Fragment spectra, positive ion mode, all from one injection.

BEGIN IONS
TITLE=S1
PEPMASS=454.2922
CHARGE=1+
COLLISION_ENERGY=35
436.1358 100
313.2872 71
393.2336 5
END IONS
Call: Ion formula probably C21H45NO7P+. A better scan would help confirm this. Some main peaks are unassigned, so the spectrum may be mixed. Observed at 5022 s.

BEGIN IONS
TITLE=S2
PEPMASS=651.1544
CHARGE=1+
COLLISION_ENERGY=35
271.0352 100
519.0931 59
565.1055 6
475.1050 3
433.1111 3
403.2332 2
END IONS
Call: Tentative formulas, best first: C23H32N4O16P+ (score 0.11, explains 92%); C21H37N2O17P2+ (score 0.10, explains 92%). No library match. Observed at 4960 s.

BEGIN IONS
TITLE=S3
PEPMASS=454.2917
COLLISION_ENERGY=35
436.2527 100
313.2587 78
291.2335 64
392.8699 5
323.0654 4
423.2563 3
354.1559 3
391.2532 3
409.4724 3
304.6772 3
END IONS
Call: Ion formula probably C21H45NO7P+. A better scan would help confirm this. Observed at 5048 s.

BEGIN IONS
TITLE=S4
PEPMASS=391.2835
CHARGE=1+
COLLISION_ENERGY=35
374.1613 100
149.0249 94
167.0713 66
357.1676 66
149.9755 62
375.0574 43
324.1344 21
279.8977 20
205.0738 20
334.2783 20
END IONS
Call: Ion formula probably C24H39O4+. Some main peaks are unassigned, so the spectrum may be mixed. Observed at 5065 s.

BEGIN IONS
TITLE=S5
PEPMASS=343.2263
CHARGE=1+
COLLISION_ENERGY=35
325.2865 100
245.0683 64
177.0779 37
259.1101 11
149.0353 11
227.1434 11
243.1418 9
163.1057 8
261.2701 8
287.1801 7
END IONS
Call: Ion formula probably C22H31O3+. A better scan would help confirm this. Some main peaks are unassigned, so the spectrum may be mixed. Observed at 5062 s.

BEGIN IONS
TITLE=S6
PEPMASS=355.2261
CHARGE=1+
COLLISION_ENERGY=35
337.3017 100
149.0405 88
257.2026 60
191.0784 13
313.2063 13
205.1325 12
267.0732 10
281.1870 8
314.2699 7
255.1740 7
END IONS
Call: Ion formula probably C23H31O3+. This ion alone may not settle the call. Some main peaks are unassigned, so the spectrum may be mixed. Observed at 5027 s.

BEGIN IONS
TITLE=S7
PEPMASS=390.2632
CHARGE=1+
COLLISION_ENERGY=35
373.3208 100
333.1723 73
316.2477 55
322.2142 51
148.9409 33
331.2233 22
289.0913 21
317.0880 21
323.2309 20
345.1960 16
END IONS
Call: Ion formula probably C23H36NO4+. Some main peaks are unassigned, so the spectrum may be mixed. Observed at 4988 s.

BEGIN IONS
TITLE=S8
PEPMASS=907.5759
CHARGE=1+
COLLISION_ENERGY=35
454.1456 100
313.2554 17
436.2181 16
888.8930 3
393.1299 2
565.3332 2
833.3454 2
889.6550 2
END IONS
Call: A weak lead: LPE 16:0, C21H44NO7P, [2M+H]+. This ion alone may not settle the call. (p = 0.57). Observed at 5008 s.

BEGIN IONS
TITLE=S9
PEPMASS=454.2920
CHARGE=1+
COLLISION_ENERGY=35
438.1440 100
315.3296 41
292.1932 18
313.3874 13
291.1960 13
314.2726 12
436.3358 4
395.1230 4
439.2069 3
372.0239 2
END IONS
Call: Ion formula probably C21H45NO7P+. A better scan would help confirm this. Some main peaks are unassigned, so the spectrum may be mixed. Observed at 5017 s.

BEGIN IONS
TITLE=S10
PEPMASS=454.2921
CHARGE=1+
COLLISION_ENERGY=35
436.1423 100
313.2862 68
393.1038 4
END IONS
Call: Ion formula probably C21H45NO7P+. A better scan would help confirm this. Some main peaks are unassigned, so the spectrum may be mixed. Observed at 5020 s.

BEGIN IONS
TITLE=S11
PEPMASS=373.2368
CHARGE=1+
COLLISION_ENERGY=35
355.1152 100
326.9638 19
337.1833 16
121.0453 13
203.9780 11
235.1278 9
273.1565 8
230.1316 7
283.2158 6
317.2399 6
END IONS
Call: Ion formula probably C23H33O4+. A better scan would help confirm this. Some main peaks are unassigned, so the spectrum may be mixed. Observed at 5026 s.

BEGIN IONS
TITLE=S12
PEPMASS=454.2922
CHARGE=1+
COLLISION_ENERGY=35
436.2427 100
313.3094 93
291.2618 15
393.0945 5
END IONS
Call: Ion formula probably C21H45NO7P+. Observed at 4994 s.

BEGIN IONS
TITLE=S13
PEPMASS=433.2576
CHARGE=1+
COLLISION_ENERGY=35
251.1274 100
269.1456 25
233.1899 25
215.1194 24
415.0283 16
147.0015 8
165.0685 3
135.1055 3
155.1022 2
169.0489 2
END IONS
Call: Tentative formulas, best first: C19H38N4O5P+ (score 0.35, explains 65%). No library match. Observed at 4983 s.

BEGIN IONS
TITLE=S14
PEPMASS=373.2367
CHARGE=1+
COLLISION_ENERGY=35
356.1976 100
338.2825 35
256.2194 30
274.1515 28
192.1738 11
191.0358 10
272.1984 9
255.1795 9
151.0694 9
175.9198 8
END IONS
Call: Ion formula probably C23H33O4+. Observed at 5003 s.

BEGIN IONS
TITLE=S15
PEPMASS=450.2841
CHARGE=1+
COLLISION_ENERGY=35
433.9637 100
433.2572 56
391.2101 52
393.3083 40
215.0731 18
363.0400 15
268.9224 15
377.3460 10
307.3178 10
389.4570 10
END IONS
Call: Neutral losses: NH3 to 433.2572, C3H9N to 391.2101. No confident formula. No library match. Observed at 5052 s.

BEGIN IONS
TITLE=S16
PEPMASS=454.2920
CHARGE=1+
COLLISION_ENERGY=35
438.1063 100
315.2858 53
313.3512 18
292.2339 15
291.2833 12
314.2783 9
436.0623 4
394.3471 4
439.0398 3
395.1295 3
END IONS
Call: Ion formula probably C21H45NO7P+. A better scan would help confirm this. Some main peaks are unassigned, so the spectrum may be mixed. Observed at 5015 s.

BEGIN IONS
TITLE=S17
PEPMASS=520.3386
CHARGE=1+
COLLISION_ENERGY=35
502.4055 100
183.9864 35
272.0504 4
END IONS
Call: Ion formula probably C26H51NO7P+. A better scan would help confirm this. Some main peaks are unassigned, so the spectrum may be mixed. Observed at 4947 s.

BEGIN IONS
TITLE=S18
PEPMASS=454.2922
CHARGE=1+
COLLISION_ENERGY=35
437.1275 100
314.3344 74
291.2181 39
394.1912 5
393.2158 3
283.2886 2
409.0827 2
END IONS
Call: Ion formula probably C21H45NO7P+. Some main peaks are unassigned, so the spectrum may be mixed. Observed at 5005 s.

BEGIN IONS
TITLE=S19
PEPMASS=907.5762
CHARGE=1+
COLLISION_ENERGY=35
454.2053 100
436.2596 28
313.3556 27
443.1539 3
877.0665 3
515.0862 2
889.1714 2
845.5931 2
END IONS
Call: Ion formula probably C42H89N2O14P2+. This ion alone may not settle the call. Observed at 5010 s.

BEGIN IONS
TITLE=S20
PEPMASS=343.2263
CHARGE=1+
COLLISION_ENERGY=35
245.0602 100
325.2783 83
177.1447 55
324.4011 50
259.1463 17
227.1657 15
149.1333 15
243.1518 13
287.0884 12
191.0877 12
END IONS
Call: Ion formula probably C22H31O3+. Some main peaks are unassigned, so the spectrum may be mixed. Observed at 5064 s.

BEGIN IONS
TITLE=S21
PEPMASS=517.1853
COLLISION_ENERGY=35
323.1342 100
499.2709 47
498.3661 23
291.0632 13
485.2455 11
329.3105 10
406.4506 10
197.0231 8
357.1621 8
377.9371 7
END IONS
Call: Ion formula probably C30H29O8+. Some main peaks are unassigned, so the spectrum may be mixed. The spectrum may be mixed. Observed at 4954 s.

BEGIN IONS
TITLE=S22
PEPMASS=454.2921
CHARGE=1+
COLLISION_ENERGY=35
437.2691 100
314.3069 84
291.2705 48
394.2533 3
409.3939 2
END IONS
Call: Ion formula probably C21H45NO7P+. A better scan would help confirm this. Observed at 5007 s.

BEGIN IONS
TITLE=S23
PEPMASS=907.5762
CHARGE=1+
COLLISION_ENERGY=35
454.1958 100 C15H38NO10P2+
455.2598 79
436.1116 17
890.4665 16
682.0942 12
831.6563 9
705.2552 8
442.1677 8
658.2252 8
313.0432 7 C8H14N2O9P+
END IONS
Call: Ion formula probably C42H89N2O14P2+. This ion alone may not settle the call. (p = 0.64). Observed at 5017 s.

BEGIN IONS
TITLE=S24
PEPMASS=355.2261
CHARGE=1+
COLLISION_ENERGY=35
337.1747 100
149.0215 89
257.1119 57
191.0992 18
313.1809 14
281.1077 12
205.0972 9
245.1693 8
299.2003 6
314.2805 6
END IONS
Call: Ion formula probably C23H31O3+. This ion alone may not settle the call. Some main peaks are unassigned, so the spectrum may be mixed. Observed at 5024 s.

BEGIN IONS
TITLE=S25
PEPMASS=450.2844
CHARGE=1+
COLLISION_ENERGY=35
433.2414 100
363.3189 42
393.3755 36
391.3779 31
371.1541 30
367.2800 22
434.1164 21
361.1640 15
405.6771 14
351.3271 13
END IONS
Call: Ion formula probably C25H40NO6+. Some main peaks are unassigned, so the spectrum may be mixed. Observed at 4963 s.

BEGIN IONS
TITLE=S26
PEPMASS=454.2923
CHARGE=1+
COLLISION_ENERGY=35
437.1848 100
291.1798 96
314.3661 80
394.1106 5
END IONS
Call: Ion formula probably C21H45NO7P+. A better scan would help confirm this. Some main peaks are unassigned, so the spectrum may be mixed. Observed at 5001 s.

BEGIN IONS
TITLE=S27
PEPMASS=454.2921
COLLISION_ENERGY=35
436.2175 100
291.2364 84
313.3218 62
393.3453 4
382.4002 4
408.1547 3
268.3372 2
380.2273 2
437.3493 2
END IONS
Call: Ion formula probably C21H45NO7P+. A better scan would help confirm this. Some main peaks are unassigned, so the spectrum may be mixed. Observed at 5044 s.

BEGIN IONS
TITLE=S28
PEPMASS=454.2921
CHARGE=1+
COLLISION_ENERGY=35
291.1967 100 C18H27O3+
437.1936 30
314.3230 14
187.0352 3
END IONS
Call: Ion formula probably C21H45NO7P+. A better scan would help confirm this. (p = 0.86). Observed at 5029 s.

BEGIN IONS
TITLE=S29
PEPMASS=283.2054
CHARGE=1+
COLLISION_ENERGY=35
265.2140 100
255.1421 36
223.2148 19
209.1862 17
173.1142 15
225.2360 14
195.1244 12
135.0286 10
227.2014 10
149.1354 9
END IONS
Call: No confident formula. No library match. Observed at 4949 s.

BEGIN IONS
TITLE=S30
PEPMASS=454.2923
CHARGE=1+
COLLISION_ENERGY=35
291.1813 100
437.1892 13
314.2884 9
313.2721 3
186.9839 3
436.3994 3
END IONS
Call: Ion formula probably C21H45NO7P+. Observed at 5033 s.

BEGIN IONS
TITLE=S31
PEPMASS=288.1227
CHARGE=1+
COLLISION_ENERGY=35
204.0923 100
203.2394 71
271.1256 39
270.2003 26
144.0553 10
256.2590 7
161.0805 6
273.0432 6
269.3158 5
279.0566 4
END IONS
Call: Ion formula probably C16H18NO4+. Some main peaks are unassigned, so the spectrum may be mixed. Observed at 4971 s.

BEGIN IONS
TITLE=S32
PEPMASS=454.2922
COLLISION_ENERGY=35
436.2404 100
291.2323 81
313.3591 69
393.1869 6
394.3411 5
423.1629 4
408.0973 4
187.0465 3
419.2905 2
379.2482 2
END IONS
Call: Ion formula probably C21H45NO7P+. Some main peaks are unassigned, so the spectrum may be mixed. Observed at 5046 s.

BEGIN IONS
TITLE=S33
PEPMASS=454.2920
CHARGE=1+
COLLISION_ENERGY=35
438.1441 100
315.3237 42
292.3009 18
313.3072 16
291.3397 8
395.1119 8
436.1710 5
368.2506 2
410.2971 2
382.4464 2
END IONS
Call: Ion formula probably C21H45NO7P+. A better scan would help confirm this. Some main peaks are unassigned, so the spectrum may be mixed. Observed at 5013 s.

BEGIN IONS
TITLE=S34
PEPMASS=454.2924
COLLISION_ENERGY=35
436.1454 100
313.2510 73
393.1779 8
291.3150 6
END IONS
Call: Ion formula probably C21H45NO7P+. A better scan would help confirm this. Some main peaks are unassigned, so the spectrum may be mixed. Observed at 4995 s.

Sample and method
Listed for the study as a whole: Petroselinum crispum, blank sample
MS platform: LTQ-FT (Thermo Fisher Scientific)
Run details: organism: Petroselinum crispum; tissue: shoot; cultivar: Paramount
Dataset: LC-MS analysis of parsley
Accession: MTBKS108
